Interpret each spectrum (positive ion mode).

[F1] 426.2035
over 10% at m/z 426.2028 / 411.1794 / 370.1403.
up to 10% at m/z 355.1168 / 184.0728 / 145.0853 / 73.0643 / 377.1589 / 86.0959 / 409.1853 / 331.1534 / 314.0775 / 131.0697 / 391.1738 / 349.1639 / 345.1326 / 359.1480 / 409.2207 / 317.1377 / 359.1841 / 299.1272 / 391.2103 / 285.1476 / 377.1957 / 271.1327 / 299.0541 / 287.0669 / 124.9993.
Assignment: Losses from the precursor: C4H8 to 370.1403. Low-mass fragments fit 145.0853 C7H13O3+, 86.0959 C5H12N+, 73.0643 C4H9O+. Tentative formulas, best first: C21H33NO6P+ (84% of fragment height). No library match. Observed at 8.6 min.

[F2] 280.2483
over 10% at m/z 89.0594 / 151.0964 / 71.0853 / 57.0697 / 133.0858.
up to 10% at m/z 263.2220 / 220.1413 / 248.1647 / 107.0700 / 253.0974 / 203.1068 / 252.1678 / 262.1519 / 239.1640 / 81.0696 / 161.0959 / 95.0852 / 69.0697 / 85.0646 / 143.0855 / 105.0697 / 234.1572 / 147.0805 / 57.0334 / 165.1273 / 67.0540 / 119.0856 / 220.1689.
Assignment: [M+NH4]+ of C14H30O4; best candidate, uncertain: 2-[2-(2-octoxyethoxy)ethoxy]ethanol, CCCCCCCCOCCOCCOCCO. Class: Organooxygen compounds. Observed at 9.1 min.
Chance of each structure for C14H30O4 [M+NH4]+: 2-[2-(2-octoxyethoxy)ethoxy]ethanol, CCCCCCCCOCCOCCOCCO 58%; 2-[2-[2-(2-ethylhexoxy)ethoxy]ethoxy]ethanol, CCCCC(CC)COCCOCCOCCO 3%; none of these 39%

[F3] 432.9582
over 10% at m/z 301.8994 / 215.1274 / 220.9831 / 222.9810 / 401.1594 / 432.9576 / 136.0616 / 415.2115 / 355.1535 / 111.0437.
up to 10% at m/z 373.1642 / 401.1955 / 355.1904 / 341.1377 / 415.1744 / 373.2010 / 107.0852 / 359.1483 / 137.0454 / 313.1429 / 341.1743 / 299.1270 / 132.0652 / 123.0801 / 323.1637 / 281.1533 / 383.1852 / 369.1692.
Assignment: Low-mass fragments fit 136.0616 C5H6N5+, 111.0437 C6H7O2+, 107.0852 C8H11+. Formula: undetermined. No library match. Observed at 8.7 min.

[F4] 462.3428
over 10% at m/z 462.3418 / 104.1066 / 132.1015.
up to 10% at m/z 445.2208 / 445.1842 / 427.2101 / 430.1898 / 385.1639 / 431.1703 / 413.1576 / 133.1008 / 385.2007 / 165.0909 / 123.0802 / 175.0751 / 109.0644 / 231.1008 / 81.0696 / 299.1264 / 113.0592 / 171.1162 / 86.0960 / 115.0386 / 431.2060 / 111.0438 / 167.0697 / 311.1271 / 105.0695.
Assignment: [M+H]+ of C24H47NO7; a weak lead is LDGCC 14:0, CCCCCCCCCCCCCC(=O)OCC(O)COC(OCC[N+](C)(C)C)C(=O)[O-] or something close to it. Observed at 8.8 min.
Chance of each structure for C24H47NO7 [M+H]+: LDGCC 14:0, CCCCCCCCCCCCCC(=O)OCC(O)COC(OCC[N+](C)(C)C)C(=O)[O-] 58%; none of these 42%

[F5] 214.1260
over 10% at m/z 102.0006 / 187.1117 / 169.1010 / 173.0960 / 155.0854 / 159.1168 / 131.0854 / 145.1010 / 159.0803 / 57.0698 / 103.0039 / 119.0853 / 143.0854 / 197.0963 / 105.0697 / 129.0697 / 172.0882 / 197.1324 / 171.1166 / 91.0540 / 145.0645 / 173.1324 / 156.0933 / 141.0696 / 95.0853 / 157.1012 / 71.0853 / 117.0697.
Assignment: Ion formula C11H20NOS+; adduct and structure open. Much of the strong signal is not assigned to this ion. Observed at 8.9 min.

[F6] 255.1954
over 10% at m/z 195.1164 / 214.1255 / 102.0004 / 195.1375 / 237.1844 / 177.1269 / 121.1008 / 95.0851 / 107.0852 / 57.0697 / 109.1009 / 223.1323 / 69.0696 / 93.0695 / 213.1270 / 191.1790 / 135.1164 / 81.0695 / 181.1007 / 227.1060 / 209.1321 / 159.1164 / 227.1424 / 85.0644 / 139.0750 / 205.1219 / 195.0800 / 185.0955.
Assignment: Losses from the precursor: H2O to 237.1844, CH2O2 + H2O to 191.1790. Likely formula C15H26O3 ([M+H]+, ion C15H27O3+). Observed at 8.9 min.

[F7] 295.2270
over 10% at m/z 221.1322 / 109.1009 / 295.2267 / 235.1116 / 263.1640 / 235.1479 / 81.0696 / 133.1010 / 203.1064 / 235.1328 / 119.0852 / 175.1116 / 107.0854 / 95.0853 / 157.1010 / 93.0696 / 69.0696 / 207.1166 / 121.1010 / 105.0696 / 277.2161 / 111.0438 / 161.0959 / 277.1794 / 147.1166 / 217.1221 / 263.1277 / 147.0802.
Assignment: Losses from the precursor: H2O to 277.2161. Ion formula C18H31O3+; adduct and structure open. Observed at 9.1 min.

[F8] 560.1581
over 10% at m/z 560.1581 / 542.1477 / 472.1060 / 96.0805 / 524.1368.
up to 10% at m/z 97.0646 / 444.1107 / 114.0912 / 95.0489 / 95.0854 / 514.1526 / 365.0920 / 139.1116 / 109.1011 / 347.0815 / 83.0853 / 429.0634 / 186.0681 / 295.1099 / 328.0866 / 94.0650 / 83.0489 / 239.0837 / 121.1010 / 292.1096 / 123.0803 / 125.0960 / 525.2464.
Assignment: Losses from the precursor: H2O to 542.1477, 2 H2O to 524.1368. Low-mass fragments fit 114.0912 C6H12NO+, 97.0646 C6H9O+, 96.0805 C6H10N+. Tentative formulas, best first: C18H35KNO16+ (100% of fragment height). If right, neutral C18H35NO16, [M+K]+. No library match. Observed at 8.9 min.

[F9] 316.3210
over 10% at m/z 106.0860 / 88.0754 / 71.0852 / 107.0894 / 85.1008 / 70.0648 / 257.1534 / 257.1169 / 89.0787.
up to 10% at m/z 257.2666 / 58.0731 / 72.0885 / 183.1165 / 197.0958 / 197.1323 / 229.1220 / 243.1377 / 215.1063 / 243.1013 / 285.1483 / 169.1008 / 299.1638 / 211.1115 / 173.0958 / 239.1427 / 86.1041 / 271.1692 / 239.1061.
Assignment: Tentative composition C19H42NO2+. Observed at 8.3 min.

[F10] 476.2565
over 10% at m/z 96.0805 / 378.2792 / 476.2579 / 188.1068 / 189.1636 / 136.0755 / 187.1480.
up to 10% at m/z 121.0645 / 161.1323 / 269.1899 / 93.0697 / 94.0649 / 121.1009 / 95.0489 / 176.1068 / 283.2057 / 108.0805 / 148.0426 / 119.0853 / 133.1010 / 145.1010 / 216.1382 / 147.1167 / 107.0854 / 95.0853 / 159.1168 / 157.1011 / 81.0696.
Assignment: Losses from the precursor: H3PO4 to 378.2792. Low-mass fragments fit 136.0755 C8H10NO+, 121.0645 C8H9O+, 96.0805 C6H10N+. Often a marker: 136.0755 (tyrosine immonium); isomers are possible. Tentative formulas, best first: C26H39NO5P+ (97% of fragment height). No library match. Observed at 8.9 min.

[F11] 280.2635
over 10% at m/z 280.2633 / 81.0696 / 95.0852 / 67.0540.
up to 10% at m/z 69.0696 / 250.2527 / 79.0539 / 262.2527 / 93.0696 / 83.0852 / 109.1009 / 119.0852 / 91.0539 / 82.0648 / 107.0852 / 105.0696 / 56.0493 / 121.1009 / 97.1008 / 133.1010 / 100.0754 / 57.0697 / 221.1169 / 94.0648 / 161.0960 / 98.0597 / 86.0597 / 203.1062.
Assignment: Losses from the precursor: H2O to 262.2527, CH2O to 250.2527. Tentatively the lipid SPB 18:2;O2 (C18H35NO2, [M+H-H2O]+). Observed at 8.3 min.

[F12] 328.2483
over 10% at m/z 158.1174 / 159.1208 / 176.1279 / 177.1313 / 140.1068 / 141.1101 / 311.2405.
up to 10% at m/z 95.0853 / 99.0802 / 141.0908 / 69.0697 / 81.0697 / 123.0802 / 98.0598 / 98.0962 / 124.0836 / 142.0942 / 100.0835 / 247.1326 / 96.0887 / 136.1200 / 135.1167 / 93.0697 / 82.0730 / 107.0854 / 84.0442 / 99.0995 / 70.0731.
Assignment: [M+H]+ of C18H33NO4; a weak lead is CC(C)CC1NC(=O)CCCCCCCC(C)OC(=O)CC1O or something close to it. Observed at 8.5 min.

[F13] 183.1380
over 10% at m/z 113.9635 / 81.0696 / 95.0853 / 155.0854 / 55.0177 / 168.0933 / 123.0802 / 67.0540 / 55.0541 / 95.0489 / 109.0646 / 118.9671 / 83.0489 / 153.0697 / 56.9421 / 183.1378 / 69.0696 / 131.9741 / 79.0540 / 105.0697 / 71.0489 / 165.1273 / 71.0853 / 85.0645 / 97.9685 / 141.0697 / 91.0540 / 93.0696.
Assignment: Losses from the precursor: H2O to 165.1273. Likely formula C11H18O2 ([M+H]+, ion C11H19O2+). Observed at 8.7 min.

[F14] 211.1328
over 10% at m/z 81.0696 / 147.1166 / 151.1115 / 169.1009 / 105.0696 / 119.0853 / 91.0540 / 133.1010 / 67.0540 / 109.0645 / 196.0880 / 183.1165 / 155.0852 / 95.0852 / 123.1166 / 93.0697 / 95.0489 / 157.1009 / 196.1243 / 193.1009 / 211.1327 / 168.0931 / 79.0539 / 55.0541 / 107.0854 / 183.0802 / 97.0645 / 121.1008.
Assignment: Losses from the precursor: 3 H2O to 157.1009, C2H4O2 to 151.1115, CH2O2 + H2O to 147.1166. Ion formula C12H19O3+; adduct and structure open. A better scan would help confirm this. Observed at 8.6 min.
Chance of each structure for C12H18O3 [M+H]+: Jasmonic acid, CCC=CCC1C(=O)CCC1CC(=O)O 11%; none of these 89%

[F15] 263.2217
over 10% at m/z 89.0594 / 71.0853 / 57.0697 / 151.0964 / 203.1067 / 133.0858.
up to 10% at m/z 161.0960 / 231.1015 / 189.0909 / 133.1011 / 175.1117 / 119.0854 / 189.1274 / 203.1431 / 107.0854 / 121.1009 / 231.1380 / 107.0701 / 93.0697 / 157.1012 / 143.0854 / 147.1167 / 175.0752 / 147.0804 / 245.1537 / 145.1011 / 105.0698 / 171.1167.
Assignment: [M+H]+ of C14H30O4; a weak lead is 2-[2-(2-octoxyethoxy)ethoxy]ethanol, CCCCCCCCOCCOCCOCCO or something close to it. Class: Organooxygen compounds. Observed at 9.1 min.
Chance of each structure for C14H30O4 [M+H]+: 2-[2-(2-octoxyethoxy)ethoxy]ethanol, CCCCCCCCOCCOCCOCCO 37%; none of these 63%

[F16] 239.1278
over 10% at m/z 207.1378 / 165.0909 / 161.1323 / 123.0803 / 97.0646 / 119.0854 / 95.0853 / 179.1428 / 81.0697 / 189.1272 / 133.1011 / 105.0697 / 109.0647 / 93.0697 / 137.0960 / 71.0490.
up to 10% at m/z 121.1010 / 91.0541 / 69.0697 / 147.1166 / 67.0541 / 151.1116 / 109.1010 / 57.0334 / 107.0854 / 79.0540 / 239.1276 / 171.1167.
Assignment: Losses from the precursor: C6H10O4 to 93.0697. Likely formula C13H18O4 ([M+H]+, ion C13H19O4+). Observed at 8.8 min.

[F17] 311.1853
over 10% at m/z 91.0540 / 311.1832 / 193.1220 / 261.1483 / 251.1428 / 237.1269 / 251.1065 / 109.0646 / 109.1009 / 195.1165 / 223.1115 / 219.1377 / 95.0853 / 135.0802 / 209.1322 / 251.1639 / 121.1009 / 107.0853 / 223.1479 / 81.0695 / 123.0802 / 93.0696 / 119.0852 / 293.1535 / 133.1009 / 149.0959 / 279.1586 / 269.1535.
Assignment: Losses from the precursor: CH4O to 279.1586, C2H4O2 to 251.1639. Ion formula C17H27O5+; adduct and structure open. A better scan would help confirm this. Observed at 9.0 min.

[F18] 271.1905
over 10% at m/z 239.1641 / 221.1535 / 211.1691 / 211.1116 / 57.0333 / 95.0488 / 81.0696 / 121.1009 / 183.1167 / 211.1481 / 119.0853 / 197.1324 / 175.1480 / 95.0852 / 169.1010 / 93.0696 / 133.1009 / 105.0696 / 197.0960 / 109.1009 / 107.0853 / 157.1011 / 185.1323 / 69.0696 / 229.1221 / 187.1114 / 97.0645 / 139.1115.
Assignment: Losses from the precursor: CH4O to 239.1641, C2H4O2 to 211.1691. Likely formula C15H26O4 ([M+H]+, ion C15H27O4+). Observed at 9.0 min.

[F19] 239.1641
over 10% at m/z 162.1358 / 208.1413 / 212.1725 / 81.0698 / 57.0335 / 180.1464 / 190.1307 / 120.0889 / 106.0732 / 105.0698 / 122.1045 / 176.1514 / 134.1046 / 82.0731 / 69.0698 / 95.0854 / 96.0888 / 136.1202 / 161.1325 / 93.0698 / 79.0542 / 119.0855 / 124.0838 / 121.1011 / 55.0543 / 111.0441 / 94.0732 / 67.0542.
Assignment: Tentative composition C14H23O3+. Much of the strong signal is not assigned to this ion. Observed at 8.9 min.

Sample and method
MS platform: Orbitrap Fusion Lumos
Material: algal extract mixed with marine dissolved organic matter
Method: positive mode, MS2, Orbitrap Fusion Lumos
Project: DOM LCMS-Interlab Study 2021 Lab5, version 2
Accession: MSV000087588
